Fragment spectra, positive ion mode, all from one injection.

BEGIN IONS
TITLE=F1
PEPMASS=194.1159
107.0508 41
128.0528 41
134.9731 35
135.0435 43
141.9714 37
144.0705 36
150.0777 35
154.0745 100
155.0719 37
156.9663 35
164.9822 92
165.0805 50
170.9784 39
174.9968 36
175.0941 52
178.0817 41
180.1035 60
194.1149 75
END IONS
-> Unassigned. Retention 31 s.

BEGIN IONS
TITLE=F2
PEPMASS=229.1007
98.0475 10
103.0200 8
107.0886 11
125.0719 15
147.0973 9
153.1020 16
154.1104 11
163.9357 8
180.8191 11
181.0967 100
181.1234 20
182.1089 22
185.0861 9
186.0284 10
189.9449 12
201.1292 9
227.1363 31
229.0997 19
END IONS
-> Neutral losses: CH4S to 181.0967. Retention 72 s.

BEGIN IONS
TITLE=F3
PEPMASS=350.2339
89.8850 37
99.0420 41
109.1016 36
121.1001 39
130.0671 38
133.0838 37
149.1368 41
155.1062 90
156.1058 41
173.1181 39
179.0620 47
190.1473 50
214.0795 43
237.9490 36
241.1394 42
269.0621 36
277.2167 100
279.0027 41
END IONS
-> Tentative composition C20H32NO4+. Some main peaks are unassigned, so the spectrum may be mixed. Retention 376 s.

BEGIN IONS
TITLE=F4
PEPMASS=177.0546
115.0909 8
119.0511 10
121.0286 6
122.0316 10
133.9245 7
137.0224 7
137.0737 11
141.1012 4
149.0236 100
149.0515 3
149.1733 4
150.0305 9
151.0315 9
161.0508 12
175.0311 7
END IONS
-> Tentative composition C10H9O3+. Retention 422 s.
Peak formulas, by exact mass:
  149.0236: C8H5O3+ (C2H4 lost)
  137.0224: C7H5O3+ (C3H4 lost)
  121.0286: C7H5O2+ (C3H4O lost)

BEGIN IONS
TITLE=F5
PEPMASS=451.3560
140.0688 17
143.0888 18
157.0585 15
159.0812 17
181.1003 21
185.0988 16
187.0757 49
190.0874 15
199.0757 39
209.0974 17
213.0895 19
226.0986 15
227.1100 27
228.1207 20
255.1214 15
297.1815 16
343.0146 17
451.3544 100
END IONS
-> Not annotated. Retention 441 s.

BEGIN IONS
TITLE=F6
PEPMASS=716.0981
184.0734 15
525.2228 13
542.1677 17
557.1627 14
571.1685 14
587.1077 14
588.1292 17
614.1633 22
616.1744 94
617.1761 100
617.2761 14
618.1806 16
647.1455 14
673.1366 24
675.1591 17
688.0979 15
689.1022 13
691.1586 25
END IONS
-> Neutral losses: CO to 688.0979. Retention 493 s.

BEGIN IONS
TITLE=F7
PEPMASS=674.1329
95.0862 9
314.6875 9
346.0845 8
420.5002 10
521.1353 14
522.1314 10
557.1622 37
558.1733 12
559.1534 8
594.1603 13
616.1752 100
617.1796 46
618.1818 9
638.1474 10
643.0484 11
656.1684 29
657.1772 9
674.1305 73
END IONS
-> Neutral losses: HCl to 638.1474, HPO3 to 594.1603. Low-mass fragments fit 95.0862 C7H11+. Retention 516 s.

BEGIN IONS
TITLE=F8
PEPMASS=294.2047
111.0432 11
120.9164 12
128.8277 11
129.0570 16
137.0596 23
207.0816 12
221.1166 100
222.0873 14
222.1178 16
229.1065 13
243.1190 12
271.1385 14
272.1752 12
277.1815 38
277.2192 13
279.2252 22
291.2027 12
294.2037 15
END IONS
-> Tentative formulas, best first: C17H28NO3+ 0.30. Retention 542 s.

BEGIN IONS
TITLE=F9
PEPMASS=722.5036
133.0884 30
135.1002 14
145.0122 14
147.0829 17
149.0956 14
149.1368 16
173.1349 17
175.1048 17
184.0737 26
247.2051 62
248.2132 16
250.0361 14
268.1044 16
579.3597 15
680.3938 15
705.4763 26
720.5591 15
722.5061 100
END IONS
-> Neutral losses: NH3 to 705.4763. Low-mass fragments fit 135.1002 C6H15O3+. Retention 607 s.

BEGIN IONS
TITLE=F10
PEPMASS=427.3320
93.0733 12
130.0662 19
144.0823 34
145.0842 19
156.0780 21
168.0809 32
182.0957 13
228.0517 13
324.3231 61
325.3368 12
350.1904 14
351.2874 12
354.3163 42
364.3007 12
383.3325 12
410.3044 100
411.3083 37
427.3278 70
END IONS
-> Tentative formulas, best first: C27H43N2O2+ 0.68; C22H43N4O4+ 0.19; C25H44N2NaO2+ 0.13. Under C27H43N2O2+: fragments: 410.3044 C27H40NO2+, 364.3007 C26H38N+, 354.3163 C25H40N+, 182.0957 C13H12N+, 168.0809 C12H10N+, 144.0823 C10H10N+, 130.0662 C9H8N+. Neutral losses: NH3 to 410.3044. Retention 616 s.

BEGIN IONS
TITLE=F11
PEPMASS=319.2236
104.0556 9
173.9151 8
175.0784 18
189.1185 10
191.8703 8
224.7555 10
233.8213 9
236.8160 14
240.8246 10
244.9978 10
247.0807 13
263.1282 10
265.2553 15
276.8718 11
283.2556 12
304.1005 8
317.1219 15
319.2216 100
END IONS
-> Tentative composition C18H32NaO3+. This ion alone may not settle the call. Some main peaks are unassigned, so the spectrum may be mixed. Retention 618 s.

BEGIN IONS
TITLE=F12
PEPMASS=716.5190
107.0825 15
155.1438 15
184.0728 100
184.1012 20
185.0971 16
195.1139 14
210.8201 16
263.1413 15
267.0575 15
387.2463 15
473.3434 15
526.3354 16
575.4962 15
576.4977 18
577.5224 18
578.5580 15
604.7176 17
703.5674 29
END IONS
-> Tentative composition C39H75NO8P+. A better scan would help confirm this. Retention 662 s.
Peak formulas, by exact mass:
  577.5224: C37H69O4+
  576.4977: C36H66NO4+
  195.1139: C8H20O3P+
  185.0971: C13H13O+
  184.0728: C5H15NO4P+
  155.1438: C10H19O+

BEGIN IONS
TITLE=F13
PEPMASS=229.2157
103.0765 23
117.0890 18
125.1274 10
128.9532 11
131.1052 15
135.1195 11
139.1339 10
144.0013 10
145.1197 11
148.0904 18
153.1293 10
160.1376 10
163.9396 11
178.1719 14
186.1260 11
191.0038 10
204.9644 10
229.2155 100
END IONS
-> The ion is C14H29O2+. A better scan would help confirm this. Retention 681 s.

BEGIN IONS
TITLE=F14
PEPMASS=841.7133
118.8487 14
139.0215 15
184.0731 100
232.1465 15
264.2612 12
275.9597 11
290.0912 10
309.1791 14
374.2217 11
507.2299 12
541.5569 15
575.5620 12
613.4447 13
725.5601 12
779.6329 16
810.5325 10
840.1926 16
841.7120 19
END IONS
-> A weak lead: SM 44:2;O2, C49H97N2O6P, [M+H]+. A better scan would help confirm this. Retention 710 s.
Peak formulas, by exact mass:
  841.7120: precursor
  779.6329: C46H88N2O5P+ (C3H10O lost)

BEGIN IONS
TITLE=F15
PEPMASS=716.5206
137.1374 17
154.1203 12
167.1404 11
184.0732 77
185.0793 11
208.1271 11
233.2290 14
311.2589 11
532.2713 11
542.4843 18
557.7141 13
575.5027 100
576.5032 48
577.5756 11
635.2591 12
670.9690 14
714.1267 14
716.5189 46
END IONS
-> Tentative composition C39H75NO8P+. Class: Glycerophospholipids. Retention 716 s.
Peak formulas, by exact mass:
  716.5189: precursor
  575.5027: C37H67O4+
  311.2589: C19H35O3+

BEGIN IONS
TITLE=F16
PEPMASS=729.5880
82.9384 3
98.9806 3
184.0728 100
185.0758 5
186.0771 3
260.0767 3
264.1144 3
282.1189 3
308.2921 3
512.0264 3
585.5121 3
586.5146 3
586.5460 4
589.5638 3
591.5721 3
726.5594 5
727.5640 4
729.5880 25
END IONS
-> Likely the lipid SM 36:2;O2 (C41H81N2O6P, [M+H]+). Retention 736 s.
Peak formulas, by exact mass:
  729.5880: precursor
  184.0728: C5H15NO4P+

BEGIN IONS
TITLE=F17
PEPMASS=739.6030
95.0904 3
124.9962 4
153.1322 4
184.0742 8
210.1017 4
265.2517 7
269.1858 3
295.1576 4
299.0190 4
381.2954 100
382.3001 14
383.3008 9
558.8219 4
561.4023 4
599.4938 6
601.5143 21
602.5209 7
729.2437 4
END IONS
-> Tentative composition C42H84NaO8+. A better scan would help confirm this. Retention 764 s.
Peak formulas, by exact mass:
  601.5143: C39H69O4+
  599.4938: C35H67O7+

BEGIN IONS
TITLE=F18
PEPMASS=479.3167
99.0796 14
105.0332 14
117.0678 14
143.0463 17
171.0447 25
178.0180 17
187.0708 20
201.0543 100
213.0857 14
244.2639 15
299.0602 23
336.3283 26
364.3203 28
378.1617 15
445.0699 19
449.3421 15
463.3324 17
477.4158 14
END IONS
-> Unassigned. Retention 767 s.

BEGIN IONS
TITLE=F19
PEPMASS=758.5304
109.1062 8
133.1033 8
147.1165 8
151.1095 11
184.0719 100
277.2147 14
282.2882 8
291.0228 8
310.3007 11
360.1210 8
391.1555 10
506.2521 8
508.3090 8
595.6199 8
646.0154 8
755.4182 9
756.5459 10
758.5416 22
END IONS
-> Tentative composition C41H77NO9P+. Retention 767 s.
Peak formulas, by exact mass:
  506.2521: C23H41NO9P+
  277.2147: C18H29O2+
  184.0719: C5H15NO4P+
  151.1095: C10H15O+
  147.1165: C11H15+

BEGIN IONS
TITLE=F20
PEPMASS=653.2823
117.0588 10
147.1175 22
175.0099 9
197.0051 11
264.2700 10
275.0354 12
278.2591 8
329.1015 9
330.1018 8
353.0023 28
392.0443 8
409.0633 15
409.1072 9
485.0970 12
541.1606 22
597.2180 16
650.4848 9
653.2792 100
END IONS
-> Neutral losses: C4H8 to 597.2180. Retention 775 s.

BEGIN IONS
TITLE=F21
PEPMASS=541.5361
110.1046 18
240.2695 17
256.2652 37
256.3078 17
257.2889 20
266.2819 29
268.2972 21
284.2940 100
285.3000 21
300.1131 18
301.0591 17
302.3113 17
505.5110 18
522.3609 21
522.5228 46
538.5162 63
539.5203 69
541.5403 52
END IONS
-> Neutral losses: 2 H2O to 505.5110. Retention 780 s.

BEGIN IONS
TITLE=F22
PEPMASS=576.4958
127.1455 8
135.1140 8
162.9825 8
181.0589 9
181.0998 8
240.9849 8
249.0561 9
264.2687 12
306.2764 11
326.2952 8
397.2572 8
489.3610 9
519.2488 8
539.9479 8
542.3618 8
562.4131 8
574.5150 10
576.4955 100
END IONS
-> The ion is C34H67NNaO4+. This ion alone may not settle the call. Retention 783 s.

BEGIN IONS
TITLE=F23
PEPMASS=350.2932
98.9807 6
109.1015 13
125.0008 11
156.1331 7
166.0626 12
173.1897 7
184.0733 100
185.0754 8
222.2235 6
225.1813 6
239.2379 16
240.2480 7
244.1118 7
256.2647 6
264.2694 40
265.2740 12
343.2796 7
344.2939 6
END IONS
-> Tentative formulas, best first: C18H40NO5+ 0.37. Low-mass fragments fit 173.1897 C11H25O+, 109.1015 C8H13+. Retention 785 s.

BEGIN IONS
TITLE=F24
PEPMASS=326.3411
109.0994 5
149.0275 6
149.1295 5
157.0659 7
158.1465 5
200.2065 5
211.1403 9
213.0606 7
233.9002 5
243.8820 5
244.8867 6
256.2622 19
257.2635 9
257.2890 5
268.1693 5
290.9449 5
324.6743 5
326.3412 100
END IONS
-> Unassigned. Retention 786 s.

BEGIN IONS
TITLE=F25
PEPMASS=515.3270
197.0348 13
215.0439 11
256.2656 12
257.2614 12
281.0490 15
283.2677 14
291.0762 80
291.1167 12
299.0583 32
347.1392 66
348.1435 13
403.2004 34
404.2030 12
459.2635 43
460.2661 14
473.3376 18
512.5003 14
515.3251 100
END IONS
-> Neutral losses: C4H8 to 459.2635. Retention 790 s.

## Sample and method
Source given for the study: mixed oral bacterial isolates
Instrument: maXis
Run details: medium: SHI medium with sucrose; material: biofilm extract
Dataset: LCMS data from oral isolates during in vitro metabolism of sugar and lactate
Tags: oral bacteria
